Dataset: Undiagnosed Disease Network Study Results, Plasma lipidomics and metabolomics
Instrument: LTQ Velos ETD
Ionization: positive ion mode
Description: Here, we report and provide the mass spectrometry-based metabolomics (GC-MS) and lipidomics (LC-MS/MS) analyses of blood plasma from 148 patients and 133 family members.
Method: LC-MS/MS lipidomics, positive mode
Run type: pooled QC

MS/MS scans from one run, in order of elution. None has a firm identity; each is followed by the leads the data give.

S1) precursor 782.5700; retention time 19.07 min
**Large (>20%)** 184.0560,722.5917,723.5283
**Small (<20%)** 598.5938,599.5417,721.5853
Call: Tentative composition C44H81NO8P+.

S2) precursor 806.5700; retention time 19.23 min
**Large (>20%)** 146.9820 [C2H5NaO4P+],601.5197,623.5020,747.4941 [C41H73NaO8P+ (C3H9N lost)],806.5684 [C44H82NNaO8P+ precursor]
**Small (<20%)** 184.0736,465.2386
Call: Probably PC 36:3, C44H82NO8P, as [M+Na]+.

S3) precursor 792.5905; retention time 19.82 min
**Large (>20%)** 184.0612 [C8H10NO4+]
**Small (<20%)** 526.3464,651.6021,732.5974
Call: Tentatively the lipid PC 38:4 (C46H84NO8P, [M+H-H2O]+).

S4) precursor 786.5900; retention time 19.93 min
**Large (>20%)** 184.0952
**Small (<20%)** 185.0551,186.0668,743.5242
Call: Tentative composition C44H83NO8P+. The selected precursor is its M+2 isotope peak.

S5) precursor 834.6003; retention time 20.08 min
**Large (>20%)** 184.0247 [C7H6NO5+],774.5961 [C47H83O6P+•],775.5779
**Small (<20%)** 650.5989,651.5816 [C41H80O3P+ (C7H5NO5 lost)],773.5910
Call: C48H85NO8P+; most likely C48H84NO8P as [M+H]+. No structure assigned.

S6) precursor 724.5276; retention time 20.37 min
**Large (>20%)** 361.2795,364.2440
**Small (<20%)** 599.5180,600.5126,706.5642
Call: Tentative composition C41H75NO7P+. This scan alone may not settle the call.

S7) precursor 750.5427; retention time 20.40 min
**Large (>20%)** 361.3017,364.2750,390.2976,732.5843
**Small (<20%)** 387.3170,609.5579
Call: Tentative composition C43H77NO7P+. This scan alone may not settle the call.

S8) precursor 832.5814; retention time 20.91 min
**Large (>20%)** 146.9819 [C2H5NaO4P+],649.5167
**Small (<20%)** 341.3054 [C21H41O3+],489.2379,627.5347,773.5076 [C43H75NaO8P+ (C3H9N lost)],832.5840 [C46H84NNaO8P+ precursor]
Call: Tentatively the lipid PC 38:4 (C46H84NO8P, [M+Na]+).

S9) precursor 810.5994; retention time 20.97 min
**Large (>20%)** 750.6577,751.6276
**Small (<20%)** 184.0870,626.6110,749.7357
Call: Tentative composition C46H85NO8P+. This scan alone may not settle the call. Some main peaks are unassigned, so the spectrum may be mixed.

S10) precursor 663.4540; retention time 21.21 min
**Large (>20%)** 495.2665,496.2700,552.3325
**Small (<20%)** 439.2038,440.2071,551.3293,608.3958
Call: Likely Tris(2,4-di-tert-butylphenyl)phosphate, CC(C)(C)c1ccc(OP(=O)(Oc2ccc(C(C)(C)C)cc2C(C)(C)C)Oc2ccc(C(C)(C)C)cc2C(C)(C)C)c(C(C)(C)C)c1 (C42H63O4P, [M+H]+).

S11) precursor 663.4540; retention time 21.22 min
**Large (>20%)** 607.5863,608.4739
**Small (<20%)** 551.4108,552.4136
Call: The ion is C42H64O4P+. This scan alone may not settle the call.

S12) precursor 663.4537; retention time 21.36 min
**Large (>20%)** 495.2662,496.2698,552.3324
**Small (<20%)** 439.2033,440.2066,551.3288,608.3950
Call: The ion is C42H64O4P+. This scan alone may not settle the call.

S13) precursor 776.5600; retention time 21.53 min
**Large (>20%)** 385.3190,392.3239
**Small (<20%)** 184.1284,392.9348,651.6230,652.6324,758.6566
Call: The ion is C45H79NO7P+. This scan alone may not settle the call.

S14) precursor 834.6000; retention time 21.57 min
**Large (>20%)** 146.9820 [C2H5NaO4P+],629.5513,651.5327,775.5253 [C43H77NaO8P+ (C3H9N lost)],834.6000 [C46H86NNaO8P+ precursor]
**Small (<20%)** 184.0737,491.2538
Call: Tentative composition C46H86NNaO8P+.

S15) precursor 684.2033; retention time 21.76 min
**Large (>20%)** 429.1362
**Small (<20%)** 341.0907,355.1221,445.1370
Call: Likely siloxane background ion. This scan alone may not settle the call.

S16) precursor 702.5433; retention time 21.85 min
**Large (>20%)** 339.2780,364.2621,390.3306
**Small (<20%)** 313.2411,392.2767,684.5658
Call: Tentative composition C39H77NO7P+.

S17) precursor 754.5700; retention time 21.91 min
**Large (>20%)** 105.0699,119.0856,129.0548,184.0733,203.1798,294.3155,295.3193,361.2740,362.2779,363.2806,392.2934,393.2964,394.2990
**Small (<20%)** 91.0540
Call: By mass alone: 129.0548 C6H9O3+, 119.0856 C9H11+, 105.0699 C8H9+, 91.0540 C7H7+. Commonly read as 91.0540 (benzyl or tropylium), though other structures fit.

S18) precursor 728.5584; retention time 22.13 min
**Large (>20%)** 337.3064,392.3167 [C24H42NO3+]
**Small (<20%)** 390.3857,392.9410,710.6018
Call: Tentative composition C41H79NO7P+.

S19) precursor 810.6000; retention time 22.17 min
**Large (>20%)** 146.9820 [C2H5NaO4P+],605.5511,627.5325,751.5253 [C41H77NaO8P+ (C3H9N lost)],810.5996 [C44H86NNaO8P+ precursor]
**Small (<20%)** 184.0735,467.2540
Call: Tentative composition C44H86NNaO8P+. This scan alone may not settle the call.

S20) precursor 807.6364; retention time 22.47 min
**Large (>20%)** 624.5693,748.5626 [C42H80NNaO6P+ (C3H9N lost)]
**Small (<20%)** 146.9820 [C2H5NaO4P+]
Call: Tentatively the lipid SM 40:2;O2 (C45H89N2O6P, [M+Na]+).

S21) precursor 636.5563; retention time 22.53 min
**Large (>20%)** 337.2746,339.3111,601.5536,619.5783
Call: Tentative composition C39H74NO5+. This scan alone may not settle the call. Some main peaks are unassigned, so the spectrum may be mixed.

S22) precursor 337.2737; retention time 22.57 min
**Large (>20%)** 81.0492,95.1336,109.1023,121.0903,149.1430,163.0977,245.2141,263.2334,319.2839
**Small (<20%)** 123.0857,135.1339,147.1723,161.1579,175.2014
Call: Tentative composition C21H37O3+.

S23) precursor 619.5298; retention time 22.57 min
**Large (>20%)** 527.4832 [C36H63O2+ (C3H8O3 lost)],545.4937 [C36H65O3+ (C3H6O2 lost)],601.5203 [C39H69O4+ (H2O lost)],619.5303 [C39H71O5+ precursor]
**Small (<20%)** 95.0854 [C7H11+],97.1011 [C7H13+],109.1012 [C8H13+],121.1013 [C9H13+],123.1170 [C9H15+],135.1171 [C10H15+],149.1329 [C11H17+],263.2377 [C18H31O+],337.2744 [C21H37O3+],509.4727 [C36H61O+ (C3H10O4 lost)]
Call: C39H71O5+; most likely C39H70O5 as [M+H]+. No structure assigned.

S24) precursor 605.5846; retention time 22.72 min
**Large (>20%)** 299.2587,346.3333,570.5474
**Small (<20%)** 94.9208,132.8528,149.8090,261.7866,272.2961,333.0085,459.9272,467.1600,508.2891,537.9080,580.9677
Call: Likely inorganic or metal-containing ion. This scan alone may not settle the call.

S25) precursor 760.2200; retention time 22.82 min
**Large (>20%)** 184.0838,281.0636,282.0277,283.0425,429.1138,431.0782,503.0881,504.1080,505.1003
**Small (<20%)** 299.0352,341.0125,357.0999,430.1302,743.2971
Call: Likely siloxane background ion. This scan alone may not settle the call.

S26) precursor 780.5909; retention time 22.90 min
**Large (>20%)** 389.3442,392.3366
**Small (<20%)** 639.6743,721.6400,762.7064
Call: Tentative composition C45H83NO7P+. This scan alone may not settle the call.

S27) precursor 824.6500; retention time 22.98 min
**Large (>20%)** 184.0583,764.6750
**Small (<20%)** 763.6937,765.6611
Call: Tentative composition C48H91NO7P+. This scan alone may not settle the call.

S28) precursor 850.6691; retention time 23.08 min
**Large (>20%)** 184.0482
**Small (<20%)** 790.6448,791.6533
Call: The ion is C50H93NO7P+. This scan alone may not settle the call.

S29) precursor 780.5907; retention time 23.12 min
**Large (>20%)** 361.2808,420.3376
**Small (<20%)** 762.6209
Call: Tentative composition C45H83NO7P+.
